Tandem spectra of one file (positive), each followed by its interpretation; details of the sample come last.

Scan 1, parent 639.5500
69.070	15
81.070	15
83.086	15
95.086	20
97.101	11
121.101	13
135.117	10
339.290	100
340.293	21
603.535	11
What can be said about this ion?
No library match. No formula scored well. By mass alone: 135.117 C10H15+, 121.101 C9H13+, 97.101 C7H13+, 95.086 C7H11+, 83.086 C6H11+, 81.070 C6H9+, 69.070 C5H9+. It comes off at 6.8 min.

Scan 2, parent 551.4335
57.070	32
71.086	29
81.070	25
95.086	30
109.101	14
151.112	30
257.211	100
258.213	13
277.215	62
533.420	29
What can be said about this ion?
Best ion formula, uncertain: C33H59O6+. Another ion of the same compound would help confirm this. Confidence 0.53. It comes off at 5.8 min.
Peak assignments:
- 533.420 = C33H57O5+ loss of H2O
- 277.215 = C18H29O2+
- 257.211 = C15H29O3+
- 151.112 = C10H15O+
- 109.101 = C8H13+
- 95.086 = C7H11+
- 81.070 = C6H9+
- 71.086 = C5H11+
- 57.070 = C4H9+

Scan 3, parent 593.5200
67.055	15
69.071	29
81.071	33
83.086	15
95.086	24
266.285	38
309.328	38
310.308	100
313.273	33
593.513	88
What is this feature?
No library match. No formula scored well. By mass alone: 95.086 C7H11+, 83.086 C6H11+, 81.071 C6H9+, 69.071 C5H9+, 67.055 C5H7+. It comes off at 6.4 min.

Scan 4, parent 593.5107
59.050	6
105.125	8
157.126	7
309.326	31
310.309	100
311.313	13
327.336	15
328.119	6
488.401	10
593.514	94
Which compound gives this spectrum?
Composition C35H70NaO5+; not identified further. Another ion of the same compound would help confirm this. Some main peaks are unassigned, so the spectrum may be mixed. It comes off at 6.6 min.

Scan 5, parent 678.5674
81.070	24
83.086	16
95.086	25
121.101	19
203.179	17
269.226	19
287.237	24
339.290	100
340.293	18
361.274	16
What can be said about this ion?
Best ion formula, uncertain: C41H76NO6+. It comes off at 6.3 min.
Peak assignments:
- 361.274 = C23H37O3+
- 339.290 = C21H39O3+
- 287.237 = C20H31O+
- 269.226 = C20H29+
- 203.179 = C15H23+
- 121.101 = C9H13+
- 95.086 = C7H11+
- 83.086 = C6H11+
- 81.070 = C6H9+

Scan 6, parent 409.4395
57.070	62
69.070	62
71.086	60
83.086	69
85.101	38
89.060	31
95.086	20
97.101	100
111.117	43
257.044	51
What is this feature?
C28H57O+; most likely C28H56O as [M+H]+. No structure assigned. Confidence 0.82. It comes off at 5.5 min.
Peak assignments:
- 111.117 = C8H15+
- 97.101 = C7H13+
- 95.086 = C7H11+
- 85.101 = C6H13+
- 83.086 = C6H11+
- 71.086 = C5H11+
- 69.070 = C5H9+
- 57.070 = C4H9+

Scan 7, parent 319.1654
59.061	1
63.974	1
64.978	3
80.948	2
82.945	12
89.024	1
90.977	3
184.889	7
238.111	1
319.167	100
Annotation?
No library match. No formula scored well. By mass alone: 89.024 C3H5O3+, 59.061 C2H7N2+. It comes off at 7.5 min.

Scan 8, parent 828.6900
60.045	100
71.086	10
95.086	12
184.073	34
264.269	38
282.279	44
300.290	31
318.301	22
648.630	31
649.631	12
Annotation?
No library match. No formula scored well. Losses from the precursor: C6H12O6 to 648.630. By mass alone: 95.086 C7H11+, 71.086 C5H11+, 60.045 C2H6NO+. It comes off at 5.6 min.

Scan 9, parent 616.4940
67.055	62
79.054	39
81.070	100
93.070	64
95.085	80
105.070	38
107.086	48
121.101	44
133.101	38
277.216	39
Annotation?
C38H66NO5+; most likely C38H62O5 as [M+NH4]+. No structure assigned. Confidence 0.72. It comes off at 6.0 min.
Peak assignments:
- 277.216 = C18H29O2+
- 133.101 = C10H13+
- 121.101 = C9H13+
- 107.086 = C8H11+
- 105.070 = C8H9+
- 95.085 = C7H11+
- 93.070 = C7H9+
- 81.070 = C6H9+
- 79.054 = C6H7+
- 67.055 = C5H7+

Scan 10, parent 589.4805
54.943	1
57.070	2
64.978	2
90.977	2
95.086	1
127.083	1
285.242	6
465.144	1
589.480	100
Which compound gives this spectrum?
Best ion formula, uncertain: C35H66NaO5+. It comes off at 7.6 min.
Peak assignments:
- 589.480 = C35H66NaO5+ precursor
- 285.242 = C17H33O3+
- 95.086 = C7H11+
- 57.070 = C4H9+

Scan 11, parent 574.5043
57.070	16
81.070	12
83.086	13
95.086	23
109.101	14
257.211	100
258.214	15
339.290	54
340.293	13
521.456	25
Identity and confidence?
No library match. Tentative formulas, best first: C33H68NO6+ (score 0.46, explains 77%). By mass alone: 109.101 C8H13+, 95.086 C7H11+, 83.086 C6H11+, 81.070 C6H9+, 57.070 C4H9+. It comes off at 6.0 min.

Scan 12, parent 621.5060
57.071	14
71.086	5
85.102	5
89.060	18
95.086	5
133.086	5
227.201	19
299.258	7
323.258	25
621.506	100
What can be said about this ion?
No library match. No formula scored well. By mass alone: 95.086 C7H11+, 89.060 C4H9O2+, 85.102 C6H13+, 71.086 C5H11+, 57.071 C4H9+. It comes off at 6.5 min.

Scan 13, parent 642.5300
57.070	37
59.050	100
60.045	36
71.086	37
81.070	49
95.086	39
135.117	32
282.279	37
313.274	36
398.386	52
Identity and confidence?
Best ion formula, uncertain: C37H72NO7+. A better scan would help confirm this. Confidence 0.70. It comes off at 6.1 min.
Peak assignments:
- 313.274 = C19H37O3+
- 282.279 = C18H36NO+
- 135.117 = C10H15+
- 95.086 = C7H11+
- 81.070 = C6H9+
- 71.086 = C5H11+
- 59.050 = C3H7O+
- 57.070 = C4H9+

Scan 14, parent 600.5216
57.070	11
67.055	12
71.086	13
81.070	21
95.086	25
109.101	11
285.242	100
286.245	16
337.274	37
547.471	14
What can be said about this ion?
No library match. Tentative formulas, best first: C35H70NO6+ (score 0.41, explains 82%). By mass alone: 109.101 C8H13+, 95.086 C7H11+, 81.070 C6H9+, 71.086 C5H11+, 67.055 C5H7+, 57.070 C4H9+. It comes off at 6.1 min.

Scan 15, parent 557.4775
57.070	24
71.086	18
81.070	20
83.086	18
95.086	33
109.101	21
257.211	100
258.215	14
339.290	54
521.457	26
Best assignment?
Best ion formula, uncertain: C33H65O6+. Confidence 0.55. It comes off at 6.0 min.
Peak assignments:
- 521.457 = C33H61O4+ loss of 2 H2O
- 339.290 = C21H39O3+
- 257.211 = C15H29O3+
- 109.101 = C8H13+
- 95.086 = C7H11+
- 83.086 = C6H11+
- 81.070 = C6H9+
- 71.086 = C5H11+
- 57.070 = C4H9+

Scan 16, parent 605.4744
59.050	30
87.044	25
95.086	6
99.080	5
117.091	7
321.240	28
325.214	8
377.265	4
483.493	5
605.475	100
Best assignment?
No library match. Tentative formulas, best first: C32H65N2O8+ (score 0.26, explains 84%). By mass alone: 95.086 C7H11+, 87.044 C4H7O2+, 59.050 C3H7O+. It comes off at 6.5 min.

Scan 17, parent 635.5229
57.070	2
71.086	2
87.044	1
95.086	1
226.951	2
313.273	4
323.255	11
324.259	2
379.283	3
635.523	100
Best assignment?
Best ion formula, uncertain: C37H72NaO6+. It comes off at 6.7 min.
Peak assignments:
- 635.523 = C37H72NaO6+ precursor
- 379.283 = C21H40NaO4+
- 323.255 = C18H36NaO3+
- 313.273 = C19H37O3+
- 95.086 = C7H11+
- 87.044 = C4H7O2+
- 71.086 = C5H11+
- 57.070 = C4H9+

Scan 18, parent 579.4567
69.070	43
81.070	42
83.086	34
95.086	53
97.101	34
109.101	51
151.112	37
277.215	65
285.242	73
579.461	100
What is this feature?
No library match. No formula scored well. By mass alone: 151.112 C10H15O+, 109.101 C8H13+, 97.101 C7H13+, 95.086 C7H11+, 83.086 C6H11+, 81.070 C6H9+, 69.070 C5H9+. It comes off at 6.0 min.

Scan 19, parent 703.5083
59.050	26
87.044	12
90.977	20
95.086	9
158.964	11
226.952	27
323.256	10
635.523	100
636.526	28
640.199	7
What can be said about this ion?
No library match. No formula scored well. By mass alone: 95.086 C7H11+, 87.044 C4H7O2+, 59.050 C3H7O+. It comes off at 6.8 min.

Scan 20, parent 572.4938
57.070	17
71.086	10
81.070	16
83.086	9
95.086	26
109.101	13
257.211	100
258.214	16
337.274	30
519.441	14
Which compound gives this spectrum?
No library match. No formula scored well. By mass alone: 109.101 C8H13+, 95.086 C7H11+, 83.086 C6H11+, 81.070 C6H9+, 71.086 C5H11+, 57.070 C4H9+. It comes off at 5.8 min.

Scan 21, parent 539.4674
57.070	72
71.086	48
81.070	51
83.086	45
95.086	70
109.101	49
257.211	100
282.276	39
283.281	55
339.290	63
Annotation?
Best ion formula, uncertain: C33H63O5+. It comes off at 6.0 min.
Peak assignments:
- 339.290 = C21H39O3+
- 257.211 = C15H29O3+
- 109.101 = C8H13+
- 95.086 = C7H11+
- 83.086 = C6H11+
- 81.070 = C6H9+
- 71.086 = C5H11+
- 57.070 = C4H9+

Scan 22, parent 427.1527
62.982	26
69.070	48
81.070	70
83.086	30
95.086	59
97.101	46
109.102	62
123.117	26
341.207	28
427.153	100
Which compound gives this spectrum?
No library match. Tentative formulas, best first: C27H23O5+ (score 0.19, explains 83%). By mass alone: 123.117 C9H15+, 109.102 C8H13+, 97.101 C7H13+, 95.086 C7H11+, 83.086 C6H11+, 81.070 C6H9+, 69.070 C5H9+. It comes off at 5.3 min.

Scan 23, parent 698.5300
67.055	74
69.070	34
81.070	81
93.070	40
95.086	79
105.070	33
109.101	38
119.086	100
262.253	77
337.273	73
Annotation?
Best ion formula, uncertain: C43H72NO6+. Confidence 0.66. It comes off at 6.0 min.
Peak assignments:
- 337.273 = C21H37O3+
- 262.253 = C18H32N+
- 119.086 = C9H11+
- 109.101 = C8H13+
- 105.070 = C8H9+
- 95.086 = C7H11+
- 93.070 = C7H9+
- 81.070 = C6H9+
- 69.070 = C5H9+
- 67.055 = C5H7+

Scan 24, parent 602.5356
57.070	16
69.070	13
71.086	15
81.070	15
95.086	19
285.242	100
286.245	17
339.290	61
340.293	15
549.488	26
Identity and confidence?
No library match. Tentative formulas, best first: C35H72NO6+ (score 0.37, explains 76%). By mass alone: 95.086 C7H11+, 81.070 C6H9+, 71.086 C5H11+, 69.070 C5H9+, 57.070 C4H9+. It comes off at 6.3 min.

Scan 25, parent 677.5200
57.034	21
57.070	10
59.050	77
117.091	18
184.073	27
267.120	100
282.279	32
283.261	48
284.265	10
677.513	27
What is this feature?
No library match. No formula scored well. By mass alone: 117.091 C6H13O2+, 59.050 C3H7O+, 57.070 C4H9+, 57.034 C3H5O+. It comes off at 5.4 min.

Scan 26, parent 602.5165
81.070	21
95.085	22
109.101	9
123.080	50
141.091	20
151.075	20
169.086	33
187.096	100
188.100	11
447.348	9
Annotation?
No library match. Tentative formulas, best first: C38H68NO4+ (score 0.67, explains 96%). The first would be C38H64O4 as [M+NH4]+. Under C38H68NO4+: fragments: 447.348 C28H47O4+, 187.096 C9H15O4+, 169.086 C9H13O3+, 151.075 C9H11O2+, 141.091 C8H13O2+, 123.080 C8H11O+, 109.101 C8H13+, 95.085 C7H11+, 81.070 C6H9+. It comes off at 5.5 min.

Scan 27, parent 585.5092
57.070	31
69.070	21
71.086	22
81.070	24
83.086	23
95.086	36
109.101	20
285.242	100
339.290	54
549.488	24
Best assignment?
Best ion formula, uncertain: C35H69O6+. It comes off at 6.3 min.
Peak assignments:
- 549.488 = C35H65O4+ loss of 2 H2O
- 339.290 = C21H39O3+
- 285.242 = C17H33O3+
- 109.101 = C8H13+
- 95.086 = C7H11+
- 83.086 = C6H11+
- 81.070 = C6H9+
- 71.086 = C5H11+
- 69.070 = C5H9+
- 57.070 = C4H9+

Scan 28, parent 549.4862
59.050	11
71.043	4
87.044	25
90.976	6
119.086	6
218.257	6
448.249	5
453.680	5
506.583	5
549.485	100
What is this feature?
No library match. Tentative formulas, best first: C35H65O4+ (score 0.32, explains 40%). By mass alone: 119.086 C9H11+, 87.044 C4H7O2+, 59.050 C3H7O+. It comes off at 6.7 min.

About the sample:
Organism: Homo sapiens
Acquired on: Q Exactive
Study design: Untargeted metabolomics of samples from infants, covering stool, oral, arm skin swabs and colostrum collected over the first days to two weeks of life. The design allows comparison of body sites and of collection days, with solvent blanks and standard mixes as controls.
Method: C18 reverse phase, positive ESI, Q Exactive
Material: feces
Extract: ethanol-water (9:1)
Time: day 14
Tags: SEED, untargeted metabolomics, fecal
